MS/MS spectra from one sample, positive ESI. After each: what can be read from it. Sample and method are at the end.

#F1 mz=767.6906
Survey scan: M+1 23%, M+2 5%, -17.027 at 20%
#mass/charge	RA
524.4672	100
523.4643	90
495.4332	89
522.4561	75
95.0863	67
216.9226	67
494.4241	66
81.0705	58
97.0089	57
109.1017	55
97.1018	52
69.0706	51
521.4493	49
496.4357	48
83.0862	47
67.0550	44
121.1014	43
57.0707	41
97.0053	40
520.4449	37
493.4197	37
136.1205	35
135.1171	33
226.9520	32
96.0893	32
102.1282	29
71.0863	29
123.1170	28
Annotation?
Best ion formula, uncertain: C46H91N2O6+. This ion alone may not settle the call. Eluted at 1032 s. Energy setting: 27.5.

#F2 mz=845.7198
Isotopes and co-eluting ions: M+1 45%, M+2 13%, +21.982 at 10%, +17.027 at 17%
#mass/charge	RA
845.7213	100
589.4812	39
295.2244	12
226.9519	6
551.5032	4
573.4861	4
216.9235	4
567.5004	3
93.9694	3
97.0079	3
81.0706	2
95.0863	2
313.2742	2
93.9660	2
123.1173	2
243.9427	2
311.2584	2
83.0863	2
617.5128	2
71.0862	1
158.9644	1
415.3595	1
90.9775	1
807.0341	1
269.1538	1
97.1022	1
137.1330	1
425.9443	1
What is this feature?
Best ion formula, uncertain: C51H98NaO7+. Eluted at 1026 s. Energy setting: 27.5.
Peaks:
- 81.0706 = C6H9+
- 83.0863 = C6H11+
- 95.0863 = C7H11+
- 123.1173 = C9H15+
- 311.2584 = C19H35O3+
- 313.2742 = C19H37O3+
- 551.5032 = C33H68NaO4+
- 567.5004 = C35H67O5+
- 573.4861 = C35H66NaO4+
- 589.4812 = C35H66NaO5+
- 617.5128 = C37H70NaO5+
- 845.7213 = C51H98NaO7+ precursor

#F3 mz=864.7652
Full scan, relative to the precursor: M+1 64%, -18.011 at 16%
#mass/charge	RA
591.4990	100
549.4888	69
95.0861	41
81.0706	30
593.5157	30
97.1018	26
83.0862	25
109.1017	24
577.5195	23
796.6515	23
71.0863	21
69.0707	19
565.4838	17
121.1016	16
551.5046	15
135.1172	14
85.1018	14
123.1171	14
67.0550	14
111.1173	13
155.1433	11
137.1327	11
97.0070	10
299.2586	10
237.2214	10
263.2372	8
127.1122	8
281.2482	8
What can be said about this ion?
Best ion formula, uncertain: C53H102NO7+. Eluted at 1026 s. Energy setting: 27.5.
Peaks:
- 67.0550 = C5H7+
- 69.0707 = C5H9+
- 71.0863 = C5H11+
- 81.0706 = C6H9+
- 83.0862 = C6H11+
- 85.1018 = C6H13+
- 95.0861 = C7H11+
- 97.1018 = C7H13+
- 109.1017 = C8H13+
- 111.1173 = C8H15+
- 121.1016 = C9H13+
- 123.1171 = C9H15+
- 127.1122 = C8H15O+
- 135.1172 = C10H15+
- 137.1327 = C10H17+
- 155.1433 = C10H19O+
- 237.2214 = C16H29O+
- 263.2372 = C18H31O+
- 281.2482 = C18H33O2+
- 299.2586 = C18H35O3+
- 549.4888 = C35H65O4+
- 551.5046 = C35H67O4+
- 565.4838 = C35H65O5+
- 577.5195 = C37H69O4+
- 591.4990 = C37H67O5+
- 593.5157 = C37H69O5+

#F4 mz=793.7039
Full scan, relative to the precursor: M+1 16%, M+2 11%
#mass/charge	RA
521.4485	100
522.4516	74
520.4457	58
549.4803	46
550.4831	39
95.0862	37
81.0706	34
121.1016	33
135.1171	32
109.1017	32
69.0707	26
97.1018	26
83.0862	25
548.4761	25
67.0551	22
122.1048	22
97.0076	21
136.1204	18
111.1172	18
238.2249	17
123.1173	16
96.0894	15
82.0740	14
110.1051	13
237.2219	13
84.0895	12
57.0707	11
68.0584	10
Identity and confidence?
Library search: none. No confident formula. Fragments with one fitting formula: 135.1171 C10H15+, 123.1173 C9H15+, 121.1016 C9H13+, 111.1172 C8H15+, 109.1017 C8H13+, 97.1018 C7H13+, 95.0862 C7H11+, 83.0862 C6H11+, 81.0706 C6H9+, 67.0551 C5H7+. Eluted at 1022 s. Energy setting: 27.5.

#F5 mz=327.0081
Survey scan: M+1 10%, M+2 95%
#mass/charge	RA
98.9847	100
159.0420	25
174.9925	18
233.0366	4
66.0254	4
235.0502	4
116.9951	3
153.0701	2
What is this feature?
Best ion formula, uncertain: C9H19Cl3O4P+. Eluted at 1036 s. Energy setting: 27.5.

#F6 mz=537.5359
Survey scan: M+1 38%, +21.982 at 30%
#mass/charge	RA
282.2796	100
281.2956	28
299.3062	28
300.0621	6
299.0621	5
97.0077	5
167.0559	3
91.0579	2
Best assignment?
[M+H]+ of C34H68N2O2; probably N-[2-(hexadecanoylamino)ethyl]hexadecanamide, CCCCCCCCCCCCCCCC(=O)NCCNC(=O)CCCCCCCCCCCCCCC or a near isomer. Class: Fatty Acyls. Eluted at 1028 s. Energy setting: 27.5.
Candidates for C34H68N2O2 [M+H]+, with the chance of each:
- N-[2-(hexadecanoylamino)ethyl]hexadecanamide, CCCCCCCCCCCCCCCC(=O)NCCNC(=O)CCCCCCCCCCCCCCC, p=0.73
- 2-hexyl-N-[2-(2-hexyldecanoylamino)ethyl]decanamide, CCCCCCCCC(CCCCCC)C(=O)NCCNC(=O)C(CCCCCC)CCCCCCCC, p=0.04
- none of these, p=0.23
Peaks:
- 281.2956 = C18H37N2+
- 282.2796 = C18H36NO+
- 299.3062 = C18H39N2O+

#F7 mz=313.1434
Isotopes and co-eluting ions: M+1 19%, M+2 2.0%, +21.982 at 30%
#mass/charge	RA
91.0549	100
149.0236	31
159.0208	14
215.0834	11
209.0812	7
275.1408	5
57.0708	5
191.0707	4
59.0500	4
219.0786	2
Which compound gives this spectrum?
[M+H]+ of C19H20O4; probably Benzyl butyl phthalate, CCCCOC(=O)c1ccccc1C(=O)OCc1ccccc1 or a near isomer. Class: Benzene and substituted derivatives. Eluted at 1035 s. Energy setting: 27.5.
Candidates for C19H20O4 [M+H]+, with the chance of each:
- Benzyl butyl phthalate, CCCCOC(=O)c1ccccc1C(=O)OCc1ccccc1, p=0.83
- none of these, p=0.17
Peaks:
- 57.0708 = C4H9+
- 91.0549 = C7H7+
- 149.0236 = C8H5O3+
- 191.0707 = C11H11O3+
- 209.0812 = C11H13O4+

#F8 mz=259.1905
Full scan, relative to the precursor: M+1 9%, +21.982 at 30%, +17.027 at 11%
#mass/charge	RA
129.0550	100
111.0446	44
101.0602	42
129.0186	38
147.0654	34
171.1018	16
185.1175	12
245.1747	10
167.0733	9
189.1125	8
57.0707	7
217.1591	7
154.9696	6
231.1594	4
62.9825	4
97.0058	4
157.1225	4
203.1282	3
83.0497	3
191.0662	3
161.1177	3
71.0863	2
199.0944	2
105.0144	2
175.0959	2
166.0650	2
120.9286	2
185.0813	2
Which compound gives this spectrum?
C14H27O4+; most likely C14H26O4 as [M+H]+. No structure assigned. Eluted at 1029 s. Energy setting: 27.5.
Candidates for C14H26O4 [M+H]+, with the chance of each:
- Diisobutyl adipate, CC(C)COC(=O)CCCCC(=O)OCC(C)C, p=0.30
- dibutyladipate, CCCCOC(=O)CCCCC(=O)OCCCC, p=0.21
- none of these, p=0.49
Peaks:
- 57.0707 = C4H9+
- 101.0602 = C5H9O2+
- 111.0446 = C6H7O2+
- 129.0550 = C6H9O3+
- 147.0654 = C6H11O4+
- 157.1225 = C9H17O2+
- 171.1018 = C9H15O3+ (loss of C5H12O)
- 185.1175 = C10H17O3+ (loss of C4H10O)
- 189.1125 = C9H17O4+ (loss of C5H10)
- 231.1594 = C12H23O4+ (loss of C2H4)

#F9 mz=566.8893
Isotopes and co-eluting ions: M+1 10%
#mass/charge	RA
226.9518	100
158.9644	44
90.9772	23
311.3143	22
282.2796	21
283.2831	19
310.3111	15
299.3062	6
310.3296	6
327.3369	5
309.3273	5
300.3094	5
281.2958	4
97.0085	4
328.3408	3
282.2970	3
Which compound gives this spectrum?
Reads as salt cluster ion (C8O8F12Na5+). Eluted at 1032 s. Energy setting: 27.5.

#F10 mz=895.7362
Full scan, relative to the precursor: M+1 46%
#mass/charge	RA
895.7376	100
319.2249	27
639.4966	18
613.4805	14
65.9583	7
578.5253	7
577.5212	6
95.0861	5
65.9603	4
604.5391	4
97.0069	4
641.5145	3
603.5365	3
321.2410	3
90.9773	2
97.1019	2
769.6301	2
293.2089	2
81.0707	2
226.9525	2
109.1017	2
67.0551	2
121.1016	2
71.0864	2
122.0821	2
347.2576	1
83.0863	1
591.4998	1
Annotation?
Best ion formula, uncertain: C55H100NaO7+. Eluted at 1029 s. Energy setting: 27.5.
Peaks:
- 67.0551 = C5H7+
- 71.0864 = C5H11+
- 81.0707 = C6H9+
- 83.0863 = C6H11+
- 95.0861 = C7H11+
- 97.1019 = C7H13+
- 109.1017 = C8H13+
- 121.1016 = C9H13+
- 319.2249 = C18H32NaO3+
- 321.2410 = C18H34NaO3+
- 347.2576 = C20H36NaO3+
- 577.5212 = C37H69O4+
- 639.4966 = C39H68NaO5+
- 895.7376 = C55H100NaO7+ precursor

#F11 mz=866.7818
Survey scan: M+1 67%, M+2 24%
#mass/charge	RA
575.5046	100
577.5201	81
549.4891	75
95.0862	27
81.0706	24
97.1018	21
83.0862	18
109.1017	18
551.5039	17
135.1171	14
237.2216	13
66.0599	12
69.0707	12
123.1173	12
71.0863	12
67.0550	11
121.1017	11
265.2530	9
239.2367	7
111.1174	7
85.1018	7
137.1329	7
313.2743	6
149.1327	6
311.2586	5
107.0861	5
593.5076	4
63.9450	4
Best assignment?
Ion formula C53H104NO7+; adduct and structure open. Class: Glycerolipids. Eluted at 1022 s. Energy setting: 27.5.
Peaks:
- 67.0550 = C5H7+
- 69.0707 = C5H9+
- 71.0863 = C5H11+
- 81.0706 = C6H9+
- 83.0862 = C6H11+
- 85.1018 = C6H13+
- 95.0862 = C7H11+
- 97.1018 = C7H13+
- 107.0861 = C8H11+
- 109.1017 = C8H13+
- 111.1174 = C8H15+
- 121.1017 = C9H13+
- 123.1173 = C9H15+
- 135.1171 = C10H15+
- 137.1329 = C10H17+
- 149.1327 = C11H17+
- 237.2216 = C16H29O+
- 265.2530 = C18H33O+
- 311.2586 = C19H35O3+
- 313.2743 = C19H37O3+
- 549.4891 = C35H65O4+
- 551.5039 = C35H67O4+
- 577.5201 = C37H69O4+

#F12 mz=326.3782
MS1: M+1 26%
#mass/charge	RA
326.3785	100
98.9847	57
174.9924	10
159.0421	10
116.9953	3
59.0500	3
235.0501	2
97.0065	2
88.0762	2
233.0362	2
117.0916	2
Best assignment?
Best ion formula, uncertain: C22H48N+. Eluted at 1035 s. Energy setting: 27.5.

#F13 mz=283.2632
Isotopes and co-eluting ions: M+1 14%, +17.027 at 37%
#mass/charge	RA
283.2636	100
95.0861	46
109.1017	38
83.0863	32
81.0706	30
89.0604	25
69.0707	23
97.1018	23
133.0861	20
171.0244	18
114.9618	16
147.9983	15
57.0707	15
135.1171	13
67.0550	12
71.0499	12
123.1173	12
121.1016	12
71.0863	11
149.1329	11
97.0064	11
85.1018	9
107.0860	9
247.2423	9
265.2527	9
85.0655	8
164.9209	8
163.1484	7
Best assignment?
C18H35O2+; most likely C18H34O2 as [M+H]+. No structure assigned. Eluted at 1029 s. Energy setting: 27.5.
Peaks:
- 57.0707 = C4H9+
- 67.0550 = C5H7+
- 69.0707 = C5H9+
- 71.0499 = C4H7O+
- 71.0863 = C5H11+
- 81.0706 = C6H9+
- 83.0863 = C6H11+
- 85.0655 = C5H9O+
- 85.1018 = C6H13+
- 95.0861 = C7H11+
- 97.1018 = C7H13+
- 107.0860 = C8H11+
- 109.1017 = C8H13+
- 121.1016 = C9H13+
- 123.1173 = C9H15+
- 135.1171 = C10H15+
- 149.1329 = C11H17+
- 247.2423 = C18H31+ (loss of 2 H2O)
- 265.2527 = C18H33O+ (loss of H2O)
- 283.2636 = C18H35O2+ precursor

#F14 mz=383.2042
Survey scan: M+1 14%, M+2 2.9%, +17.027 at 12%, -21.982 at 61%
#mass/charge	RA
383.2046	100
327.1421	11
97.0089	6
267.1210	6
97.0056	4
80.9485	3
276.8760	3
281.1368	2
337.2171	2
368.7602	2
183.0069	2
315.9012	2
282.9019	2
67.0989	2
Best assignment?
Tentatively Tributyl citrate, CCCCOC(=O)CC(O)(CC(=O)OCCCC)C(=O)OCCCC (C18H32O7, [M+Na]+). Class: Carboxylic acids and derivatives. Eluted at 1029 s. Energy setting: 27.5.
Candidates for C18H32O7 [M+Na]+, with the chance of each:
- Tributyl citrate, CCCCOC(=O)CC(O)(CC(=O)OCCCC)C(=O)OCCCC, p=0.59
- tris(2-methylpropyl) 2-hydroxypropane-1,2,3-tricarboxylate, CC(C)COC(=O)CC(O)(CC(=O)OCC(C)C)C(=O)OCC(C)C, p=0.07
- none of these, p=0.34
Peaks:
- 267.1210 = C12H20NaO5+
- 281.1368 = C13H22NaO5+
- 327.1421 = C14H24NaO7+ (loss of C4H8)
- 383.2046 = C18H32NaO7+ precursor

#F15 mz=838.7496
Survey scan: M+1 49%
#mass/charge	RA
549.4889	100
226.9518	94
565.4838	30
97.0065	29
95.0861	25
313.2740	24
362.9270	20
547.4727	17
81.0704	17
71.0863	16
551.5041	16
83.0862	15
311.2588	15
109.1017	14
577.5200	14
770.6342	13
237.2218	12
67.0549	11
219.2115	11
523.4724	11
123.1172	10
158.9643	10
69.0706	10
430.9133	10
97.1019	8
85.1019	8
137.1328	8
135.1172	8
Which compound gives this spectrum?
Best ion formula, uncertain: C51H100NO7+. Eluted at 1023 s. Energy setting: 27.5.
Peaks:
- 67.0549 = C5H7+
- 69.0706 = C5H9+
- 71.0863 = C5H11+
- 81.0704 = C6H9+
- 83.0862 = C6H11+
- 85.1019 = C6H13+
- 95.0861 = C7H11+
- 97.1019 = C7H13+
- 109.1017 = C8H13+
- 123.1172 = C9H15+
- 135.1172 = C10H15+
- 137.1328 = C10H17+
- 219.2115 = C16H27+
- 237.2218 = C16H29O+
- 311.2588 = C19H35O3+
- 313.2740 = C19H37O3+
- 549.4889 = C35H65O4+
- 551.5041 = C35H67O4+
- 565.4838 = C35H65O5+
- 577.5200 = C37H69O4+

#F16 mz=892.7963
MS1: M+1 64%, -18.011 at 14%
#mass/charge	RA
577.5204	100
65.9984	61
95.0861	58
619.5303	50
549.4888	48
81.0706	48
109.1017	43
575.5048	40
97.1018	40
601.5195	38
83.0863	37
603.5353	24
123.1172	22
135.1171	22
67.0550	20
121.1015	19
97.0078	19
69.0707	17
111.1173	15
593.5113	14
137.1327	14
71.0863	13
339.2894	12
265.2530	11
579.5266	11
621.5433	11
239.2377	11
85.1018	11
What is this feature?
Best ion formula, uncertain: C55H106NO7+. A better scan would help confirm this. Eluted at 1034 s. Energy setting: 27.5.
Peaks:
- 67.0550 = C5H7+
- 69.0707 = C5H9+
- 71.0863 = C5H11+
- 81.0706 = C6H9+
- 83.0863 = C6H11+
- 85.1018 = C6H13+
- 95.0861 = C7H11+
- 97.1018 = C7H13+
- 109.1017 = C8H13+
- 111.1173 = C8H15+
- 121.1015 = C9H13+
- 123.1172 = C9H15+
- 135.1171 = C10H15+
- 137.1327 = C10H17+
- 239.2377 = C16H31O+
- 265.2530 = C18H33O+
- 549.4888 = C35H65O4+
- 575.5048 = C37H67O4+
- 577.5204 = C37H69O4+
- 603.5353 = C39H71O4+
- 619.5303 = C39H71O5+

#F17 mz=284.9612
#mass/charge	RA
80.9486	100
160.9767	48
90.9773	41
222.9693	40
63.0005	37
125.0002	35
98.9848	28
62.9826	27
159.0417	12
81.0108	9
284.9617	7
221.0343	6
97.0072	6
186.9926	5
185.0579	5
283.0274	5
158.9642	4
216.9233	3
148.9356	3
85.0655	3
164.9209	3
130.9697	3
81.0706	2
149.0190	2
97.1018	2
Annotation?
Best structure, with high confidence: Tris(2-chloroethyl) phosphate, O=P(OCCCl)(OCCCl)OCCCl (C6H12Cl3O4P, [M+H]+). The spectrum may be mixed. Eluted at 1027 s. Energy setting: 27.5.

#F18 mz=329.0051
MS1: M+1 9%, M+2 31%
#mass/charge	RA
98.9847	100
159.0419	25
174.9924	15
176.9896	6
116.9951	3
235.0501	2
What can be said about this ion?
Best ion formula, uncertain: C9H19Cl3O4P+. The selected precursor is its M+2 isotope peak. Eluted at 1025 s. Energy setting: 27.5.

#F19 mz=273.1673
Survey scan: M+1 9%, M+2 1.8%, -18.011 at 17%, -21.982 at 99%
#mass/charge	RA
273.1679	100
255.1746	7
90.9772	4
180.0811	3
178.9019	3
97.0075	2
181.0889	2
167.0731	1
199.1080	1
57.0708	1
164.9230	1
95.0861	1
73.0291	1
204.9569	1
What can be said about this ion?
Ion formula C12H26NaO5+; adduct and structure open. This ion alone may not settle the call. Eluted at 1028 s. Energy setting: 27.5.

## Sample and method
Species: Homo sapiens
Mass spectrometer: Thermo Q Exactive Orbitrap
Study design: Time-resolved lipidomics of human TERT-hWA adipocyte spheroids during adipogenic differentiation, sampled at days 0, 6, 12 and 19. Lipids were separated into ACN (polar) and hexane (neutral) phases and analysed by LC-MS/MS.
Sample metadata: method: hexane phase; reversed phase C18; positive mode; strain: TERT-hWA; material: Adipocyte spheroids; extract: hexane phase; treatment: adipogenic differentiation cocktail; time: day 19
Title: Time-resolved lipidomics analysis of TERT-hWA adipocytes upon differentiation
